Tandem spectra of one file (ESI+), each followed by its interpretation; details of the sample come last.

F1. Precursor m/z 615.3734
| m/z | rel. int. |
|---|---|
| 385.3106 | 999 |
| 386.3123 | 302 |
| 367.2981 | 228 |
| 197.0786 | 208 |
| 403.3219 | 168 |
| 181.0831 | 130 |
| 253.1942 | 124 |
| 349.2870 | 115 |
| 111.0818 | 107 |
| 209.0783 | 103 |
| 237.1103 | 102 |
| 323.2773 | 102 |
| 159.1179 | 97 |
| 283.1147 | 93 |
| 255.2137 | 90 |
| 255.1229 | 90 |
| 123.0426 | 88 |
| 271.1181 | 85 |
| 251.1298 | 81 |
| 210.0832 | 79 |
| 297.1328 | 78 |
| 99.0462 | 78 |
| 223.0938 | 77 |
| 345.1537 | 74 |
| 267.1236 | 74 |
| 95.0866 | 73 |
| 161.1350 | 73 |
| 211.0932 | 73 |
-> Ion formula C32H55O11+; adduct and structure open. This scan alone may not settle the call. RT = 5.3 min

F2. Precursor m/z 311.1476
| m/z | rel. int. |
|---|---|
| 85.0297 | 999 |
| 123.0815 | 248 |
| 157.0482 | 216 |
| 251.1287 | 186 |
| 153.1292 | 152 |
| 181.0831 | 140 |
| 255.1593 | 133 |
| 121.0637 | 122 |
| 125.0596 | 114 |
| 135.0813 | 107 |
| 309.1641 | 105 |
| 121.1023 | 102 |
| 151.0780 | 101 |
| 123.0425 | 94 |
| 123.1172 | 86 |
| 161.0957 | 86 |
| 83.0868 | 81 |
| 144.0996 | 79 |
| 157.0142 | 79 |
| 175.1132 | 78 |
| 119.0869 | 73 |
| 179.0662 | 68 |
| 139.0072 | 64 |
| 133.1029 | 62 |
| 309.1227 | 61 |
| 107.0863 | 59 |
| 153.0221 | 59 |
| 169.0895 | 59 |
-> Best ion formula, uncertain: C14H24NaO6+. RT = 5.0 min.
Peak formulas, by exact mass: m/z 83.0868 C6H11+; m/z 85.0297 C4H5O2+; m/z 107.0863 C8H11+; m/z 119.0869 C9H11+; m/z 121.0637 C6H10NaO+; m/z 121.1023 C9H13+; m/z 123.1172 C9H15+; m/z 125.0596 C7H9O2+; m/z 133.1029 C10H13+; m/z 135.0813 C9H11O+; m/z 153.1292 C10H17O+; m/z 157.0142 C6H5O5+; m/z 157.0482 C5H10NaO4+; m/z 175.1132 C12H15O+; m/z 251.1287 C14H19O4+ (loss of H5NaO2); m/z 255.1593 C12H24NaO4+ (loss of C2O2)

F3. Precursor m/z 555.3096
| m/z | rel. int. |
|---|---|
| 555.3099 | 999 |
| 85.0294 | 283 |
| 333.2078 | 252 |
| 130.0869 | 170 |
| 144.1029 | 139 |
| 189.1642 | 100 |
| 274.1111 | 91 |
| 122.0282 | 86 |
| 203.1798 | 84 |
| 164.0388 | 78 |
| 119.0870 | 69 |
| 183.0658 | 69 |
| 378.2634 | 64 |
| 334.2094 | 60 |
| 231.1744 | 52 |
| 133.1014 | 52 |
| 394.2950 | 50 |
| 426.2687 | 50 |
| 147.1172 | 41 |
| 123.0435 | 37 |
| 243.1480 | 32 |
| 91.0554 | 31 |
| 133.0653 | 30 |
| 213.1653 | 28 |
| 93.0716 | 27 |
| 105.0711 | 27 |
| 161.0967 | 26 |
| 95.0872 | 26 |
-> Precursor loses C5H7NO3 to 426.2687. Small ions: 147.1172 C11H15+, 144.1029 C7H14NO2+, 133.1014 C10H13+, 130.0869 C6H12NO2+, 119.0870 C9H11+, 105.0711 C8H9+, 91.0554 C7H7+, 85.0294 C4H5O2+. RT = 5.7 min

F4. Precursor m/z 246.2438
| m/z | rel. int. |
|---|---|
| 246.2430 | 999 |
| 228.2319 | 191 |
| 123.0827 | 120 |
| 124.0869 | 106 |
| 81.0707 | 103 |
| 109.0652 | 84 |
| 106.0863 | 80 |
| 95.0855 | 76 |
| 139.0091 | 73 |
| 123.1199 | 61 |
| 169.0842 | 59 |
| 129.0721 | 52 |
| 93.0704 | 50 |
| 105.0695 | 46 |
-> Ion formula C14H32NO2+; adduct and structure open. This scan alone may not settle the call. RT = 5.1 min

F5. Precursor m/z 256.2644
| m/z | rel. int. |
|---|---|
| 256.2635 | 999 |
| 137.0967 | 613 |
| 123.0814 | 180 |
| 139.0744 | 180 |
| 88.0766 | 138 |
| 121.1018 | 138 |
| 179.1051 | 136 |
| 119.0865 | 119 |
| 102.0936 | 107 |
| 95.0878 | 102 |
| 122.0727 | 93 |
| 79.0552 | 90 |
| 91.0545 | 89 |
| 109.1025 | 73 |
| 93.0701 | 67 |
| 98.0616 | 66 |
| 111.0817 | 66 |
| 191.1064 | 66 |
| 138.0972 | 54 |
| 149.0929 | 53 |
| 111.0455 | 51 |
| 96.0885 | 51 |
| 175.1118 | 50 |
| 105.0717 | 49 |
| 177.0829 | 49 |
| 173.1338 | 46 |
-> Ion formula C16H34NO+; adduct and structure open. RT = 8.3 min

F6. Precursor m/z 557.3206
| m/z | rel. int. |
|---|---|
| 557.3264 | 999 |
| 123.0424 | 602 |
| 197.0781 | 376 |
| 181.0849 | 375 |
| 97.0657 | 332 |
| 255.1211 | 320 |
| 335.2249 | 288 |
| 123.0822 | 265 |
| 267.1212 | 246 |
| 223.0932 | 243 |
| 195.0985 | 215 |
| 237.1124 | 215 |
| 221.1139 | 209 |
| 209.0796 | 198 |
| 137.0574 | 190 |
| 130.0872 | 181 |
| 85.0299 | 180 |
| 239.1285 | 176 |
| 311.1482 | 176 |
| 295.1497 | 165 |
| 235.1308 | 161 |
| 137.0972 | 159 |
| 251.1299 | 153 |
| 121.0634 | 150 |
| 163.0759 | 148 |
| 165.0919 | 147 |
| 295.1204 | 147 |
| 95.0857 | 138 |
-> Small ions: 137.0972 C9H13O+, 130.0872 C6H12NO2+, 97.0657 C6H9O+, 95.0857 C7H11+. RT = 6.0 min

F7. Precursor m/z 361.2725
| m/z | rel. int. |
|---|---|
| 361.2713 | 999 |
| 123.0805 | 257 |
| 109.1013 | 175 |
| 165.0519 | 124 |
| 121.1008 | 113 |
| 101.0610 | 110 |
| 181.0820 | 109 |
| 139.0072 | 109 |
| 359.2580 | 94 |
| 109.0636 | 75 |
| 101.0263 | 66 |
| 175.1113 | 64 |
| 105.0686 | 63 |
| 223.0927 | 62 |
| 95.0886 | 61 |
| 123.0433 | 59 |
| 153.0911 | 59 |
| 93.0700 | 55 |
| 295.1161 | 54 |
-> Small ions: 109.1013 C8H13+, 101.0610 C5H9O2+, 93.0700 C7H9+. RT = 7.8 min

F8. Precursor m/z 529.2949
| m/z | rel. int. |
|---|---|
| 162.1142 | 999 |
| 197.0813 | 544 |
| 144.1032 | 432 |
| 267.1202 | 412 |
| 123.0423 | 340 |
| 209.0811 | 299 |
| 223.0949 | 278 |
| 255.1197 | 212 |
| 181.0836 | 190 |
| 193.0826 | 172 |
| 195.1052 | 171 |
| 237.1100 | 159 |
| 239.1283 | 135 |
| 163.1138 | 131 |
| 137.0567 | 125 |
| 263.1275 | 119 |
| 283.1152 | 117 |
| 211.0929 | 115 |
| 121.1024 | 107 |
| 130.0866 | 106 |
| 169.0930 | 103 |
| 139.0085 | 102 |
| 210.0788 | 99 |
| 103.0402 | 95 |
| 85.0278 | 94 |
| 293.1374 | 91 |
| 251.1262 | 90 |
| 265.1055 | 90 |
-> Small ions: 162.1142 C7H16NO3+, 144.1032 C7H14NO2+, 121.1024 C9H13+, 103.0402 C4H7O3+. RT = 4.8 min

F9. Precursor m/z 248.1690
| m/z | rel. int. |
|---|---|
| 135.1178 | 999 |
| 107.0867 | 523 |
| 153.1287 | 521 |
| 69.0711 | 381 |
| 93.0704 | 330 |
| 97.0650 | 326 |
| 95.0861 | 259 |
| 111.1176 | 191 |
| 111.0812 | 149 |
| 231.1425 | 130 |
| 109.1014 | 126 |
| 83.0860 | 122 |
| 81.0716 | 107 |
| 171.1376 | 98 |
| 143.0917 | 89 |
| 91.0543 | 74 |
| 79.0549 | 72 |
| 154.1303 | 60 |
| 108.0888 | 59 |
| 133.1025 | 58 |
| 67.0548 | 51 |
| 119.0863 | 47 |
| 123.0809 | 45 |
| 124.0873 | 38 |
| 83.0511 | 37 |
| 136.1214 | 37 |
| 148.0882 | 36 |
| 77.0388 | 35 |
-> Precursor loses NH3 to 231.1425. Formula candidates: C12H26NO2S+ 0.88. If right, neutral C12H25NO2S, [M+H]+. If C12H26NO2S+: main product ions: 231.1425 C12H23O2S+, 153.1287 C10H17O+, 135.1178 C10H15+, 133.1025 C10H13+, 119.0863 C9H11+, 111.1176 C8H15+, 111.0812 C7H11O+, 109.1014 C8H13+, 107.0867 C8H11+, 97.0650 C6H9O+, 95.0861 C7H11+, 93.0704 C7H9+, 91.0543 C7H7+, 83.0860 C6H11+, 79.0549 C6H7+, 69.0711 C5H9+, 67.0548 C5H7+. RT = 4.9 min

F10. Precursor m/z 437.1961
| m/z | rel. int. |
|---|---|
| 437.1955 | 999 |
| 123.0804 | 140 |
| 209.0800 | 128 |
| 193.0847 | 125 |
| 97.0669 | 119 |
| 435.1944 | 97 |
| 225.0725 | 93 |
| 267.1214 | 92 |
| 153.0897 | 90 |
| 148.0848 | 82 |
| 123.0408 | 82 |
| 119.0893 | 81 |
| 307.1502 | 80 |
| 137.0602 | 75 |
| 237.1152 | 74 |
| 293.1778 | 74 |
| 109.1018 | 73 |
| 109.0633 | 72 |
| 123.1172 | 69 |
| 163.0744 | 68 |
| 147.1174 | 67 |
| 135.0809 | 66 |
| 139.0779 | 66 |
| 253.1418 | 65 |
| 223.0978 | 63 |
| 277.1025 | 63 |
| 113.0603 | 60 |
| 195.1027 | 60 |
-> Best ion formula, uncertain: C24H30NaO6+. This scan alone may not settle the call. RT = 6.3 min.
Possible structures for C24H30O6 [M+Na]+ (probability): 30% Eplerenone, COC(=O)C1CC2=CC(=O)CCC2(C)C23OC2CC2(C)C(CCC24CCC(=O)O4)C13; 70% other
Peak formulas, by exact mass: m/z 109.0633 C5H10NaO+; m/z 109.1018 C8H13+; m/z 113.0603 C6H9O2+; m/z 123.1172 C9H15+; m/z 135.0809 C9H11O+; m/z 147.1174 C11H15+; m/z 153.0897 C7H14NaO2+; m/z 163.0744 C8H12NaO2+; m/z 193.0847 C9H14NaO3+; m/z 223.0978 C12H15O4+; m/z 253.1418 C12H22NaO4+; m/z 267.1214 C12H20NaO5+; m/z 293.1778 C17H25O4+; m/z 437.1955 C24H30NaO6+ precursor

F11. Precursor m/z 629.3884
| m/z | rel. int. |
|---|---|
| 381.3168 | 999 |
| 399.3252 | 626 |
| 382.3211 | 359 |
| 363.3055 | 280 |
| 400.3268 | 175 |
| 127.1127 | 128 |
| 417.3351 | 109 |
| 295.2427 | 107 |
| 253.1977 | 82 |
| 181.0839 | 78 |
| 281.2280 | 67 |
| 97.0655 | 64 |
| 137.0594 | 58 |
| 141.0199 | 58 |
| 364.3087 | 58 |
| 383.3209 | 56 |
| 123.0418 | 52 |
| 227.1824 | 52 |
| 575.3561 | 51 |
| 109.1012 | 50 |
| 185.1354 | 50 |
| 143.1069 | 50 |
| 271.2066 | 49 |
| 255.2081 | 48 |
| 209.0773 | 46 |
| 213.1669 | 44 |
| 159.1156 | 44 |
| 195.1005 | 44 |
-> Small ions: 141.0199 C6H5O4+, 127.1127 C8H15O+, 109.1012 C8H13+, 97.0655 C6H9O+. RT = 5.3 min

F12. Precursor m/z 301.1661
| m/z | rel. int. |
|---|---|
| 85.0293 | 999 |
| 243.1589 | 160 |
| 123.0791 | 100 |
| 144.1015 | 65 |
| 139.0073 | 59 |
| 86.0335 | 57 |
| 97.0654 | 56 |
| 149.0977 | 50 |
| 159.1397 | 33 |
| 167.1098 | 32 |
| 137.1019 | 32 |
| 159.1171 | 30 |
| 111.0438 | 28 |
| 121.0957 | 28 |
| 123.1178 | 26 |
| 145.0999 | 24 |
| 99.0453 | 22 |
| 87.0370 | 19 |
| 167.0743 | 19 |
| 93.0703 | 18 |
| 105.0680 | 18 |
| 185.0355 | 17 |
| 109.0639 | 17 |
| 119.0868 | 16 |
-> Best ion formula, uncertain: C15H25O6+. RT = 4.8 min.
Peak formulas, by exact mass: m/z 85.0293 C4H5O2+; m/z 97.0654 C6H9O+; m/z 149.0977 C10H13O+

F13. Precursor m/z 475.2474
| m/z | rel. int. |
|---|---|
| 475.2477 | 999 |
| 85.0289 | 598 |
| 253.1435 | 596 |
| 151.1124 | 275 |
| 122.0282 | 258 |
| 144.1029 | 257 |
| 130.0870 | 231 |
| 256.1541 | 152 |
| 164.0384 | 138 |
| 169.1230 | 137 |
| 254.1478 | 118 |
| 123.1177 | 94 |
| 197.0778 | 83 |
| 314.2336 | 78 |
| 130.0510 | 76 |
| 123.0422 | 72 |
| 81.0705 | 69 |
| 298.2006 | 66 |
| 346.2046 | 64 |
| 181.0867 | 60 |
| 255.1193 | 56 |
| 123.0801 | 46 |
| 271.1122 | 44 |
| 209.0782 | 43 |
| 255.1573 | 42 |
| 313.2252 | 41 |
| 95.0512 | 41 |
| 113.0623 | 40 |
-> Ion C22H39N2O7S+, likely [M+H]+ of C22H38N2O7S; structure open. RT = 4.6 min.
Possible structures for C22H38N2O7S [M+H]+ (probability): 17% CCCCCC=CC(CC(=O)OC(CC(=O)[O-])C[N+](C)(C)C)SCC(NC(C)=O)C(=O)O (in silico); 83% other
Peak formulas, by exact mass: m/z 81.0705 C6H9+; m/z 85.0289 C4H5O2+; m/z 122.0282 C3H8NO2S+; m/z 123.1177 C9H15+; m/z 130.0510 C5H8NO3+; m/z 130.0870 C6H12NO2+; m/z 144.1029 C7H14NO2+; m/z 151.1124 C10H15O+; m/z 164.0384 C5H10NO3S+; m/z 169.1230 C10H17O2+; m/z 181.0867 C10H13O3+; m/z 255.1573 C9H23N2O6+; m/z 271.1122 C12H19N2O3S+; m/z 314.2336 C17H32NO4+; m/z 346.2046 C20H28NO4+; m/z 475.2477 C22H39N2O7S+ precursor

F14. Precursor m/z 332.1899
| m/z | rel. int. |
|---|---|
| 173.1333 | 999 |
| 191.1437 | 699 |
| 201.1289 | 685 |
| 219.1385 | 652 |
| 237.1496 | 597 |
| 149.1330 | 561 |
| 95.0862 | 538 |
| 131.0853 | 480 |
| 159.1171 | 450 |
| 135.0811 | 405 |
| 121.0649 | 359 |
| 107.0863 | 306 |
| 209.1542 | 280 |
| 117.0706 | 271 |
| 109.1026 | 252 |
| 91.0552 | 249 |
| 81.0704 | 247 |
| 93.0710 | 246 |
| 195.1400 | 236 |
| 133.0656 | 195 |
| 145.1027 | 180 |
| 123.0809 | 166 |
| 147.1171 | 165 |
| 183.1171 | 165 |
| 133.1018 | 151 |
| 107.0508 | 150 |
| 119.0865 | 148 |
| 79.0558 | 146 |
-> Best ion formula, uncertain: C16H30NO4S+. This scan alone may not settle the call. RT = 4.6 min.
Peak formulas, by exact mass: m/z 81.0704 C6H9+; m/z 91.0552 C7H7+; m/z 93.0710 C7H9+; m/z 95.0862 C7H11+; m/z 107.0863 C8H11+; m/z 109.1026 C8H13+; m/z 117.0706 C9H9+; m/z 119.0865 C9H11+; m/z 121.0649 C8H9O+; m/z 131.0853 C10H11+; m/z 133.0656 C9H9O+; m/z 133.1018 C10H13+; m/z 135.0811 C9H11O+; m/z 145.1027 C11H13+; m/z 147.1171 C11H15+; m/z 149.1330 C11H17+; m/z 159.1171 C12H15+; m/z 173.1333 C13H17+; m/z 183.1171 C14H15+; m/z 191.1437 C13H19O+; m/z 195.1400 C12H19O2+; m/z 201.1289 C14H17O+; m/z 209.1542 C13H21O2+; m/z 219.1385 C14H19O2+; m/z 237.1496 C14H21O3+ (loss of C2H9NOS)

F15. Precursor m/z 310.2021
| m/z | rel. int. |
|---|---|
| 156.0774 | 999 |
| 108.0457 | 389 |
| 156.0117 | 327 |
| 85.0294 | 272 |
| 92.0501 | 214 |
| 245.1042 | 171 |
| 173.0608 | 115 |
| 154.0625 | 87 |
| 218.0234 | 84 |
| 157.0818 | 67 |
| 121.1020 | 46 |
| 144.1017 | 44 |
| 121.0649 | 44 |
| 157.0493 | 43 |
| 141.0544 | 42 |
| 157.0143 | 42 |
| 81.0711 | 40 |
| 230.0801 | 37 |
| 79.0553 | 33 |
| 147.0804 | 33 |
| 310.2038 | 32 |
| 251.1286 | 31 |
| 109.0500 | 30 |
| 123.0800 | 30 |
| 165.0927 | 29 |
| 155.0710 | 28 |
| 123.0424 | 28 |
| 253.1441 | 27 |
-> Ion formula C17H28NO4+; adduct and structure open. This scan alone may not settle the call. RT = 4.4 min

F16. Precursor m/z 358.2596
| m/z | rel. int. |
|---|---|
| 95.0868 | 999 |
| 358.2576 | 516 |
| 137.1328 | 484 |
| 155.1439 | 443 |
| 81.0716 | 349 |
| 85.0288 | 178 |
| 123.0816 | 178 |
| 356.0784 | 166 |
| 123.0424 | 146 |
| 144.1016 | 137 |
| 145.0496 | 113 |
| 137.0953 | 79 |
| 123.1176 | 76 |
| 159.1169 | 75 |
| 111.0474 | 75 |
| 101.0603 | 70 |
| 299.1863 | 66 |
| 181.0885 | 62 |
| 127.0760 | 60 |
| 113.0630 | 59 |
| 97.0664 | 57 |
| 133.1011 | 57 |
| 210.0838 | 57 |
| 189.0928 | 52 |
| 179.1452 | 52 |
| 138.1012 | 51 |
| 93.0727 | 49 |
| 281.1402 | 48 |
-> Small ions: 155.1439 C10H19O+, 137.1328 C10H17+, 123.1176 C9H15+, 101.0603 C5H9O2+, 95.0868 C7H11+, 85.0288 C4H5O2+. Formula candidates: C19H36NO5+ 0.45. RT = 5.1 min

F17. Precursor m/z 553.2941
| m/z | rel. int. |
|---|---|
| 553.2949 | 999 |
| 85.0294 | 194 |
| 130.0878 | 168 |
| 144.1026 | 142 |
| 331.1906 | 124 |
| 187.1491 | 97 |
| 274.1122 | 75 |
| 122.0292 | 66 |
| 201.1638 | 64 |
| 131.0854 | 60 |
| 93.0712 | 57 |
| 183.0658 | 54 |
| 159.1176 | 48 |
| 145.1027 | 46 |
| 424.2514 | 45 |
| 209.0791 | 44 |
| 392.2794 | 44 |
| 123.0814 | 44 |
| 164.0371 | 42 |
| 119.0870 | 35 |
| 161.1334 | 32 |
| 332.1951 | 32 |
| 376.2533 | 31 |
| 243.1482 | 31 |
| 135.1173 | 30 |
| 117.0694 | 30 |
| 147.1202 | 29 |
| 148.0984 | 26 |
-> Precursor loses C5H7NO3 to 424.2514. Small ions: 161.1334 C12H17+, 159.1176 C12H15+, 148.0984 C6H14NO3+, 145.1027 C11H13+, 135.1173 C10H15+, 130.0878 C6H12NO2+, 85.0294 C4H5O2+. RT = 5.5 min

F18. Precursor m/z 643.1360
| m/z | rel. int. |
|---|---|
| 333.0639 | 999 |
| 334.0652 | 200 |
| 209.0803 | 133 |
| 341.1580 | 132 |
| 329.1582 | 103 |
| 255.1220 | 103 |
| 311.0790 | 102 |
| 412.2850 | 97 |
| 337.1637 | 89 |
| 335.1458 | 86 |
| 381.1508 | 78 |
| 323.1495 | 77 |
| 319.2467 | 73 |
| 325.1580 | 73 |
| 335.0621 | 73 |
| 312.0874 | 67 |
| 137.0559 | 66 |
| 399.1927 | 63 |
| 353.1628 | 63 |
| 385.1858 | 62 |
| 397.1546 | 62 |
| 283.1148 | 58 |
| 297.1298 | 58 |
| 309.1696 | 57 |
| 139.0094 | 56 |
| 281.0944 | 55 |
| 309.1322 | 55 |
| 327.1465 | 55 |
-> Tentatively Sulfadimethoxine, COc1cc(NS(=O)(=O)c2ccc(N)cc2)nc(OC)n1 (C12H14N4O4S, [2M+Na]+). Likely class: Benzene and substituted derivatives. Another ion of the same compound would help confirm this. RT = 4.4 min

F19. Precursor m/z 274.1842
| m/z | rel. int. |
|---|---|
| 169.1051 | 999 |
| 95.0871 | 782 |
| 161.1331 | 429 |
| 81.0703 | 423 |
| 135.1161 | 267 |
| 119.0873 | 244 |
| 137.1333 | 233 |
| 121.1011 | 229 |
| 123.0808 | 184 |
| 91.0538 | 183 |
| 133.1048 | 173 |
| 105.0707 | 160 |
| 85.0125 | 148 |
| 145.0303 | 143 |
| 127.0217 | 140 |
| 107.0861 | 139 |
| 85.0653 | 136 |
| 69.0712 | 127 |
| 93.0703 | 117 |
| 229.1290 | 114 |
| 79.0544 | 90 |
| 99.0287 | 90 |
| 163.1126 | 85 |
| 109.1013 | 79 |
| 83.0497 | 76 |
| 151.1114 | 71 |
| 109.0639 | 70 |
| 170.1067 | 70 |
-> Best ion formula, uncertain: C14H28NO2S+. RT = 5.2 min.
Peak formulas, by exact mass: m/z 69.0712 C5H9+; m/z 79.0544 C6H7+; m/z 81.0703 C6H9+; m/z 83.0497 C5H7O+; m/z 85.0653 C5H9O+; m/z 91.0538 C7H7+; m/z 93.0703 C7H9+; m/z 95.0871 C7H11+; m/z 105.0707 C8H9+; m/z 107.0861 C8H11+; m/z 109.1013 C8H13+; m/z 121.1011 C9H13+; m/z 127.0217 C6H7OS+; m/z 133.1048 C7H17S+; m/z 137.1333 C10H17+; m/z 161.1331 C12H17+; m/z 163.1126 C11H15O+; m/z 169.1051 C10H17S+

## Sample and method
Listed for the study as a whole: Homo sapiens, Vigna unguiculata
Mass spectrometer: maXis
Extract: methanol
Project: legume consumption untargeted MS data
